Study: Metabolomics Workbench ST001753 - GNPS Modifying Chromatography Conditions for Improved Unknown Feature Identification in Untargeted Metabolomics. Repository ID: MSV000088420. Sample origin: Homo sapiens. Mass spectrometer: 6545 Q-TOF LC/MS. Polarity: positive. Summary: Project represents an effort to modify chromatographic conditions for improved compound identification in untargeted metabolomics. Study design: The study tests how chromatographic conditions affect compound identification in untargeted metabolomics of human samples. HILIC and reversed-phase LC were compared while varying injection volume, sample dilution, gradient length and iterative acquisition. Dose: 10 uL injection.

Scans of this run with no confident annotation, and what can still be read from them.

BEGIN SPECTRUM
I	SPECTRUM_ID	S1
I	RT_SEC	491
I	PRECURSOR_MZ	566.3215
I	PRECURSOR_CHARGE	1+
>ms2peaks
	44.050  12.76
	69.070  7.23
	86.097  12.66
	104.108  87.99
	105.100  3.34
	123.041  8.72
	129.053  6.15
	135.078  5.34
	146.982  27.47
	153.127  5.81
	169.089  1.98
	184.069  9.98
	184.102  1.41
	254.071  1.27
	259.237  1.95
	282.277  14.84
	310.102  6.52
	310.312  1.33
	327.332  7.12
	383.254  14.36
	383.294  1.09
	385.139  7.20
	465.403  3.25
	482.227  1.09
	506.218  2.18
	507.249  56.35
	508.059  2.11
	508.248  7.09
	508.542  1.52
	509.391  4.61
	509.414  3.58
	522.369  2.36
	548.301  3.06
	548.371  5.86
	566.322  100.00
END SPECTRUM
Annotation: Precursor loses C3H9N to 507.249. Ion formula C28H50NNaO7P+; adduct and structure open. Class: Glycerophospholipids.

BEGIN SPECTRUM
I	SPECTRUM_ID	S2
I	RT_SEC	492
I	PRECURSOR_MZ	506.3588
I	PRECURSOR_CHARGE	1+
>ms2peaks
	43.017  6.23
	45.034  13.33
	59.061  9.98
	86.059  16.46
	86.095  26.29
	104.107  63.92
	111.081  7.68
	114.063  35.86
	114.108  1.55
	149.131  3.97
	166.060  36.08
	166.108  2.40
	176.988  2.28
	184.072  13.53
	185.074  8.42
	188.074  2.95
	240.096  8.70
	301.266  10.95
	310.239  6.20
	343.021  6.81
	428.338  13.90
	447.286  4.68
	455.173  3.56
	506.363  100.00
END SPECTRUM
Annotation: Low-mass fragments fit 104.107 C5H14NO+, 86.095 C5H12N+, 59.061 C2H7N2+, 45.034 C2H5O+, 43.017 C2H3O+. Often a marker: 104.107 (choline); isomers are possible. No confident formula. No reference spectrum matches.

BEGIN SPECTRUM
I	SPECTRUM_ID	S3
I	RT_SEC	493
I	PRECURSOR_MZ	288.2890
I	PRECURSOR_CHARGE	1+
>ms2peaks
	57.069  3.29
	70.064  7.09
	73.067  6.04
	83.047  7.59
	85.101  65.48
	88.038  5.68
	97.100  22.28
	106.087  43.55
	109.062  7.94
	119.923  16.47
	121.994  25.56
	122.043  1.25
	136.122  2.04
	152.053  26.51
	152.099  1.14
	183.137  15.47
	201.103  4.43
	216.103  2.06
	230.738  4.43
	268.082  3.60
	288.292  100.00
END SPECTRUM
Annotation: Low-mass fragments fit 88.038 C3H6NO2+, 85.101 C6H13+. No confident formula. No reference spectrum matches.

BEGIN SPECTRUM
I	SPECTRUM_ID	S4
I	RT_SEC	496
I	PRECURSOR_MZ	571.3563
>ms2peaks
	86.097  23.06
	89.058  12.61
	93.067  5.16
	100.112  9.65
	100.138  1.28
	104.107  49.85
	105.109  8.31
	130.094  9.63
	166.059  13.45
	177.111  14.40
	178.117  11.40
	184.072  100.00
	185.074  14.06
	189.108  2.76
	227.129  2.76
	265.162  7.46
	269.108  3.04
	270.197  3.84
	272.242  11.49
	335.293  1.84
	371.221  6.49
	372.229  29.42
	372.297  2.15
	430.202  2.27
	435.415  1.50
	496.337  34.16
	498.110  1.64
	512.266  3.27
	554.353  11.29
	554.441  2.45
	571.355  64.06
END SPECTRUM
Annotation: Low-mass fragments fit 104.107 C5H14NO+, 100.112 C6H14N+, 86.097 C5H12N+. Often a marker: 104.107 (choline); isomers are possible. No confident formula. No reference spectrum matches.

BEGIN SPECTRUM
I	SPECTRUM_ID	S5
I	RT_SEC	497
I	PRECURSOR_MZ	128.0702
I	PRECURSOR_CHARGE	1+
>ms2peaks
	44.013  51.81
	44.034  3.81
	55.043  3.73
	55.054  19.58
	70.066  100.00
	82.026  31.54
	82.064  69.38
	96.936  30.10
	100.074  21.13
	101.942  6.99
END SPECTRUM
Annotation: Precursor loses CO to 100.074, CH2O2 to 82.064. Ion formula probably C6H10NO2+. The call may need more than this one scan.

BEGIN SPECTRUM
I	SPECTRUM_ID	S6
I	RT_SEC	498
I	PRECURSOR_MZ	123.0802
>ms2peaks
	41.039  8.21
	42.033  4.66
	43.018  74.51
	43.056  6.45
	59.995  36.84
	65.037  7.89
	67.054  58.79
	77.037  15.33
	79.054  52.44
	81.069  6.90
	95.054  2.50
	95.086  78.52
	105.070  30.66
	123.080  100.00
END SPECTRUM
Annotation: Precursor loses H2O to 105.070, CO to 95.086. C8H11O+; most likely C8H10O as [M+H]+. No structure assigned.

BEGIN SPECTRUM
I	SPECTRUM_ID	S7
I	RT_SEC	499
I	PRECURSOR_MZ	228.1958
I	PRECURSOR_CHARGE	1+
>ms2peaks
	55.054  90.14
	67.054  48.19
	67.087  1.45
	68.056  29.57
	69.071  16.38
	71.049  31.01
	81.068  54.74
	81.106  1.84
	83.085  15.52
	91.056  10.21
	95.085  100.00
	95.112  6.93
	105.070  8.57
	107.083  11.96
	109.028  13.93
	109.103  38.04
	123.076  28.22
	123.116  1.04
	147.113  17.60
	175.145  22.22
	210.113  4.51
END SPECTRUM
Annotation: Ion formula probably C13H26NO2+. The call may need more than this one scan.

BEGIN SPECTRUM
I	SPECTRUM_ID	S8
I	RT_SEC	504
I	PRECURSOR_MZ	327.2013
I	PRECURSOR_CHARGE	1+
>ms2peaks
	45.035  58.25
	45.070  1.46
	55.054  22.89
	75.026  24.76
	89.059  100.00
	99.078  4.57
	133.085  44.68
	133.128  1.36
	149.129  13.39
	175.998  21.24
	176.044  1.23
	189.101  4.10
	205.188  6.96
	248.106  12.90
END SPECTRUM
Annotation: [M+H]+ of C14H30O8; best candidate, uncertain: heptaethylene glycol, OCCOCCOCCOCCOCCOCCOCCO. The call may need more than this one scan.
Candidates for C14H30O8 [M+H]+, with the chance of each: heptaethylene glycol, OCCOCCOCCOCCOCCOCCOCCO, p=58%; something else, p=42%
